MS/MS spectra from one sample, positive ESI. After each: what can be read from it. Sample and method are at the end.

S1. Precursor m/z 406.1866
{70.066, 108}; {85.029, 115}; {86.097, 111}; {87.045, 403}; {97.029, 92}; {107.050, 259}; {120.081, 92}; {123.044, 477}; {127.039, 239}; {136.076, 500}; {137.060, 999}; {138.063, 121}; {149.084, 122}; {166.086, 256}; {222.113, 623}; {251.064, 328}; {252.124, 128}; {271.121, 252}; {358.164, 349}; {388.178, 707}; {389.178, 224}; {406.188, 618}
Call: Best ion formula, uncertain: C21H28NO7+. Estimated probability 0.82. It comes off at 2.1 min.
Peak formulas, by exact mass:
70.066 C4H8N+
85.029 C4H5O2+
86.097 C5H12N+
87.045 C4H7O2+
97.029 C5H5O2+
107.050 C7H7O+
120.081 C8H10N+
123.044 C7H7O2+
127.039 C6H7O3+
136.076 C8H10NO+
137.060 C8H9O2+
149.084 C9H11NO+•
166.086 C9H12NO2+
222.113 C12H16NO3+ (loss of C9H12O4)
252.124 C13H18NO4+ (loss of C8H10O3)
271.121 C16H17NO3+•
388.178 C21H26NO6+ (loss of H2O)
406.188 C21H28NO7+ (precursor)

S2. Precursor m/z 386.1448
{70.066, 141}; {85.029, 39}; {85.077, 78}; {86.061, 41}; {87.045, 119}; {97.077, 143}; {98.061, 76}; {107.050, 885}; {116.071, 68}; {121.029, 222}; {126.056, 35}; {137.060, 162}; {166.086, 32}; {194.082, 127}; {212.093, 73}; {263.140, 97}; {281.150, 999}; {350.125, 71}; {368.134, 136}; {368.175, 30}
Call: Neutral losses: H2O to 368.134. Small ions: 137.060 C8H9O2+, 116.071 C5H10NO2+, 107.050 C7H7O+, 98.061 C5H8NO+, 97.077 C5H9N2+, 87.045 C4H7O2+, 85.077 C4H9N2+, 70.066 C4H8N+. It comes off at 1.9 min.

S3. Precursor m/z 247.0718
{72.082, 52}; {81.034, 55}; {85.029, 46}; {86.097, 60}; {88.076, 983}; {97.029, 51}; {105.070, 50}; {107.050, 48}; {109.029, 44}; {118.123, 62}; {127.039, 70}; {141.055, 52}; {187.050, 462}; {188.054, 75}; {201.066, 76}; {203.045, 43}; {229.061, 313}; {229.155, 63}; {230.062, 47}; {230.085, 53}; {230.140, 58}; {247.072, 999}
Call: Neutral losses: H2O to 229.061, C2H4O2 to 187.050. Small ions: 141.055 C7H9O3+, 127.039 C6H7O3+, 105.070 C8H9+, 97.029 C5H5O2+, 81.034 C5H5O+. It comes off at 2.0 min.

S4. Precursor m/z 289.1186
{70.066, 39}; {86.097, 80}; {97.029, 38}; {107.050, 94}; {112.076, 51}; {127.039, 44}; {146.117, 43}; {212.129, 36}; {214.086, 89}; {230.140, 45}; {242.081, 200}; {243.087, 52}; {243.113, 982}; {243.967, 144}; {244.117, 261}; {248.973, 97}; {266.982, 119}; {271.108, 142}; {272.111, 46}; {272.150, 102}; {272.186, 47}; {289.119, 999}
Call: Likely formula C15H16N2O4 ([M+H]+, ion C15H17N2O4+). Estimated probability 0.84. It comes off at 1.9 min.
Peak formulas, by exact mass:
86.097 C5H12N+
107.050 C7H7O+ (loss of C8H10N2O3)
112.076 C6H10NO+ (loss of C9H7NO3)
127.039 C6H7O3+ (loss of C9H10N2O)
214.086 C13H12NO2+ (loss of C2H5NO2)
242.081 C14H12NO3+ (loss of CH5NO)
243.113 C14H15N2O2+ (loss of CH2O2)
289.119 C15H17N2O4+ (precursor)

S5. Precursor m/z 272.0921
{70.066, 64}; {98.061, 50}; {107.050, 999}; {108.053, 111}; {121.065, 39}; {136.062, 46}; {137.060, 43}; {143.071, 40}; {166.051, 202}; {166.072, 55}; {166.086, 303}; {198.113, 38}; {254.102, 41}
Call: Likely formula C15H13NO4 ([M+H]+, ion C15H14NO4+). Estimated probability 0.76. It comes off at 2.1 min.
Peak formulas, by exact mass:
70.066 C4H8N+
98.061 C5H8NO+ (loss of C10H6O3)
107.050 C7H7O+ (loss of C8H7NO3)
137.060 C8H9O2+ (loss of C7H5NO2)
166.051 C8H8NO3+ (loss of C7H6O)

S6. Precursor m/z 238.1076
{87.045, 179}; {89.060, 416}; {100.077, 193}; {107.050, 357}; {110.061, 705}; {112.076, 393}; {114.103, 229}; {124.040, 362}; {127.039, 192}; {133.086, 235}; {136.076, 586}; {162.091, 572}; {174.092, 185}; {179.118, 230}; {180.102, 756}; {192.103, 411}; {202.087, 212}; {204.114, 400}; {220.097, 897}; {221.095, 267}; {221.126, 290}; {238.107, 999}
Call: Neutral losses: H2O to 220.097, 2 H2O to 202.087, CH2O2 to 192.103, CH2O2 + H2O to 174.092. Small ions: 174.092 C11H12NO+, 136.076 C8H10NO+, 127.039 C6H7O3+, 124.040 C6H6NO2+, 114.103 C5H12N3+, 112.076 C6H10NO+, 110.061 C6H8NO+, 107.050 C7H7O+, 100.077 C5H10NO+, 89.060 C4H9O2+, 87.045 C4H7O2+. It comes off at 2.0 min.

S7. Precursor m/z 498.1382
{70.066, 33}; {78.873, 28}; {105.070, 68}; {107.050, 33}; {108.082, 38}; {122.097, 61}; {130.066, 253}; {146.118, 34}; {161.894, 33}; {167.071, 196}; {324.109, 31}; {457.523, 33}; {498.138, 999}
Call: Small ions: 130.066 C9H8N+, 122.097 C8H12N+, 108.082 C7H10N+, 107.050 C7H7O+, 105.070 C8H9+, 70.066 C4H8N+. It comes off at 2.1 min.

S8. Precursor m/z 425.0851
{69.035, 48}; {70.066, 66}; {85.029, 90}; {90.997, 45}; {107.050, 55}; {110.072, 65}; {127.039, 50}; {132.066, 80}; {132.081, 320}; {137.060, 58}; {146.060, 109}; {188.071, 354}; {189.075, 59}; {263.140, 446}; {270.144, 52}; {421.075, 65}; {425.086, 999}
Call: Small ions: 146.060 C9H8NO+, 137.060 C8H9O2+, 132.081 C9H10N+, 132.066 C5H10NO3+, 110.072 C5H8N3+, 107.050 C7H7O+, 85.029 C4H5O2+, 70.066 C4H8N+. It comes off at 2.3 min.

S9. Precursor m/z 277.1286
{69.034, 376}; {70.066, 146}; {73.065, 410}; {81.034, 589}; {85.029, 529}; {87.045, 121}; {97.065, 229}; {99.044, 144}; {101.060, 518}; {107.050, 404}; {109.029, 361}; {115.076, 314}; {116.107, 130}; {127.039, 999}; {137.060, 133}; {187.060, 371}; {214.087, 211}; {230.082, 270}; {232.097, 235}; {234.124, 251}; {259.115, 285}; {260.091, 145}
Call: Neutral losses: HNCO to 234.124, C6H10O5 to 115.076, C6H12O6 to 97.065. Small ions: 127.039 C6H7O3+, 116.107 C6H14NO+, 115.076 C6H11O2+, 101.060 C5H9O2+, 99.044 C5H7O2+, 97.065 C6H9O+, 87.045 C4H7O2+, 85.029 C4H5O2+, 81.034 C5H5O+, 73.065 C4H9O+, 69.034 C4H5O+. It comes off at 2.0 min.

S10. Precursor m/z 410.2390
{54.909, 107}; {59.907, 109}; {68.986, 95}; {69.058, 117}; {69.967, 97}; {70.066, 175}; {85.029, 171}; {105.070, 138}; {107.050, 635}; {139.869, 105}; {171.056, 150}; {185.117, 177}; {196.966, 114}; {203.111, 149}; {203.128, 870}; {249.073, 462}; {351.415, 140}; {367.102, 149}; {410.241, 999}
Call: Small ions: 107.050 C7H7O+, 105.070 C8H9+, 85.029 C4H5O2+. It comes off at 2.2 min.

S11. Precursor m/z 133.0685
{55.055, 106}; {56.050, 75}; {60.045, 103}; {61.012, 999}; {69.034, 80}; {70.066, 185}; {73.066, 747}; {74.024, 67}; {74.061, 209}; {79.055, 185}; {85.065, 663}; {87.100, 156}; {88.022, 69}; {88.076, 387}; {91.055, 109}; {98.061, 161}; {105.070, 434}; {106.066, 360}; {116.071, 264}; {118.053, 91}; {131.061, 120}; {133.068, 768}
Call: Neutral losses: CH4S to 85.065. Small ions: 85.065 C5H9O+, 73.066 C4H9O+, 56.050 C3H6N+. It comes off at 2.2 min.

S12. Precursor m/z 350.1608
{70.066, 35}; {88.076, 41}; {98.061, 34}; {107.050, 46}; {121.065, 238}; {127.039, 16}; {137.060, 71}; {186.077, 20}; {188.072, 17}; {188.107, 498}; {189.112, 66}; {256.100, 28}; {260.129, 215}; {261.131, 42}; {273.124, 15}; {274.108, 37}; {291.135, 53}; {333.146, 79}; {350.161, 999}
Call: Candidate ion formulas, none certain: C18H24NO6+, score 0.58. Assuming C18H24NO6+: fragment formulas: 260.129 C15H18NO3+, 188.107 C12H14NO+, 137.060 C8H9O2+, 121.065 C8H9O+, 107.050 C7H7O+. Neutral losses: C6H10O5 to 188.107. It comes off at 2.2 min.

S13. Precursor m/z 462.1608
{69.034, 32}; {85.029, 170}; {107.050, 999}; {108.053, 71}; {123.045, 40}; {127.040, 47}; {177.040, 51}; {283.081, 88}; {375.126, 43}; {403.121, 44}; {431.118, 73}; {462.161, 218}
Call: Best ion formula, uncertain: C19H28NO12+. Estimated probability 0.53. It comes off at 2.2 min.
Peak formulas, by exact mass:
85.029 C4H5O2+
107.050 C7H7O+
123.045 C7H7O2+
127.040 C6H7O3+
177.040 C6H9O6+
462.161 C19H28NO12+ (precursor)

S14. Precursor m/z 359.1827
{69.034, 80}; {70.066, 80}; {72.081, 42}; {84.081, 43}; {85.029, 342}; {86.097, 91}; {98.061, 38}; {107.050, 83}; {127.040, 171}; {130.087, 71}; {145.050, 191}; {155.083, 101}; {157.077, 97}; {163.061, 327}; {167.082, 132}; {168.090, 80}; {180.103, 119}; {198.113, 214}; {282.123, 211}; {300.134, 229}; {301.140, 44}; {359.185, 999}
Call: Candidate ion formulas, none certain: C16H27N2O7+, score 0.54. If right, neutral C16H26N2O7, [M+H]+. Assuming C16H27N2O7+: fragment formulas: 198.113 C10H16NO3+, 180.103 C10H14NO2+, 167.082 C8H11N2O2+, 163.061 C6H11O5+, 157.077 C10H9N2+, 155.083 C7H11N2O2+, 145.050 C6H9O4+, 130.087 C6H12NO2+, 127.040 C6H7O3+, 107.050 C7H7O+, 98.061 C5H8NO+, 86.097 C5H12N+, 85.029 C4H5O2+, 84.081 C5H10N+, 72.081 C4H10N+, 70.066 C4H8N+, 69.034 C4H5O+. It comes off at 2.0 min.

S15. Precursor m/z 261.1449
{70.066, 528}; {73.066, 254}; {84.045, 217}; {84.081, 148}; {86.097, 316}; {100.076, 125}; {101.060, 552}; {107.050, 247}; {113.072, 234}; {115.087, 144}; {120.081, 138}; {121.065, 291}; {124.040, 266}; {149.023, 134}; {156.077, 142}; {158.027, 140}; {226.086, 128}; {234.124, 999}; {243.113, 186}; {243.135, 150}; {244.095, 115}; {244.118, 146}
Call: Best ion formula, uncertain: C11H21N2O5+. Estimated probability 0.69. It comes off at 1.8 min.
Peak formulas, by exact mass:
70.066 C4H8N+ (loss of C7H13NO5)
73.066 C4H9O+ (loss of C7H12N2O4)
84.045 C4H6NO+ (loss of C7H15NO4)
84.081 C5H10N+ (loss of C6H11NO5)
86.097 C5H12N+ (loss of C6H9NO5)
100.076 C5H10NO+ (loss of C6H11NO4)
101.060 C5H9O2+ (loss of C6H12N2O3)
107.050 C7H7O+ (loss of C4H14N2O4)
113.072 C5H9N2O+ (loss of C6H12O4)
115.087 C5H11N2O+ (loss of C6H10O4)
120.081 C8H10N+ (loss of C3H11NO5)
121.065 C8H9O+ (loss of C3H12N2O4)
124.040 C6H6NO2+ (loss of C5H15NO3)
243.135 C11H19N2O4+ (loss of H2O)

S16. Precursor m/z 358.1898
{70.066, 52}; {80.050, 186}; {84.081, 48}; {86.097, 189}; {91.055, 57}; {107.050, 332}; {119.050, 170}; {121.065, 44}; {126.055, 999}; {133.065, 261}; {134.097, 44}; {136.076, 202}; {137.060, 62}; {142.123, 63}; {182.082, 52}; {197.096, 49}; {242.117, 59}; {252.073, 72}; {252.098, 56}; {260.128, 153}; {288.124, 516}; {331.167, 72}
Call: Small ions: 126.055 C6H8NO2+, 107.050 C7H7O+, 91.055 C7H7+, 86.097 C5H12N+, 80.050 C5H6N+, 70.066 C4H8N+. It comes off at 2.2 min.

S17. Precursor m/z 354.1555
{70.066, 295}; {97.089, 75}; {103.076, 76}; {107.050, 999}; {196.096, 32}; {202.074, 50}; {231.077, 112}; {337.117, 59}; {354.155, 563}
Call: Best ion formula, uncertain: C17H24NO7+. Estimated probability 0.65. It comes off at 2.0 min.
Peak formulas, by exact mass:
70.066 C4H8N+
103.076 C5H11O2+
107.050 C7H7O+
354.155 C17H24NO7+ (precursor)

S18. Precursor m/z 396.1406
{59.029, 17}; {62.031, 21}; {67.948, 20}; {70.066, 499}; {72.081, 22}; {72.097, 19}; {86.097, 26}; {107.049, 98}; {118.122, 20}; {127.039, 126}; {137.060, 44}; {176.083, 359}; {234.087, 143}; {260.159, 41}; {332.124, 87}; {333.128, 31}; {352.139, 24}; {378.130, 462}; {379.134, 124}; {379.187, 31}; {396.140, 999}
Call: Neutral losses: H2O to 378.130, C6H10O5 to 234.087. Small ions: 127.039 C6H7O3+, 107.049 C7H7O+, 86.097 C5H12N+. It comes off at 2.3 min.

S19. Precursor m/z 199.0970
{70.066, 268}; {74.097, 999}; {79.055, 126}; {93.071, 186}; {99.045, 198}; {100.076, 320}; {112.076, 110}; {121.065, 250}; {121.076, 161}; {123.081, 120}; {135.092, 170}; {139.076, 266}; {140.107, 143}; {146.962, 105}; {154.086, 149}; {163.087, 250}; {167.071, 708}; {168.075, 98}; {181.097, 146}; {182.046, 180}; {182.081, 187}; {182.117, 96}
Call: Neutral losses: CH4O to 167.071, C2H4O2 to 139.076. Small ions: 135.092 C8H11N2+, 123.081 C8H11O+, 121.076 C7H9N2+, 121.065 C8H9O+, 99.045 C5H7O2+, 93.071 C7H9+, 79.055 C6H7+, 70.066 C4H8N+. It comes off at 1.8 min.

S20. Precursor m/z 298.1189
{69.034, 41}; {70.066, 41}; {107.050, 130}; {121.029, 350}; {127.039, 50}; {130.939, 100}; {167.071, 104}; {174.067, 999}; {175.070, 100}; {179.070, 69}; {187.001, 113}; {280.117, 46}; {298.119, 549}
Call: Candidate ion formulas, none certain: C16H16N3O3+, score 0.75. If right, neutral C16H15N3O3, [M+H]+. Assuming C16H16N3O3+: assigned ions: 179.070 C10H11O3+, 174.067 C9H8N3O+, 167.071 C9H11O3+, 127.039 C6H7O3+, 121.029 C7H5O2+, 107.050 C7H7O+, 70.066 C4H8N+, 69.034 C4H5O+. It comes off at 1.9 min.

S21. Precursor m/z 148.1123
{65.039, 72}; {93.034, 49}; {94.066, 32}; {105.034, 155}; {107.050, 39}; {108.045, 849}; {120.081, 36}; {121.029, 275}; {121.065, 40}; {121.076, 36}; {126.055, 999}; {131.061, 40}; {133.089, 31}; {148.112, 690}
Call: Best ion formula, uncertain: C10H14N+. Some main peaks are unassigned, so the spectrum may be mixed. It comes off at 2.0 min.

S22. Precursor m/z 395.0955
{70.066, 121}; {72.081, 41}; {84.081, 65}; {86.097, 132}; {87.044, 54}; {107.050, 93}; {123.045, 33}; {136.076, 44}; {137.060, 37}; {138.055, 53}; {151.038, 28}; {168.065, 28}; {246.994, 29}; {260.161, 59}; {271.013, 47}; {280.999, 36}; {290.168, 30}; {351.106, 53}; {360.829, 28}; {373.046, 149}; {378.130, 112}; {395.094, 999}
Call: Neutral losses: CO2 to 351.106. Small ions: 138.055 C7H8NO2+, 123.045 C7H7O2+, 107.050 C7H7O+, 87.044 C4H7O2+, 86.097 C5H12N+, 84.081 C5H10N+, 72.081 C4H10N+, 70.066 C4H8N+. It comes off at 2.2 min.

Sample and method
Species: Cyrtopodium glutiniferum
MS platform: Q Exactive Plus
Preparation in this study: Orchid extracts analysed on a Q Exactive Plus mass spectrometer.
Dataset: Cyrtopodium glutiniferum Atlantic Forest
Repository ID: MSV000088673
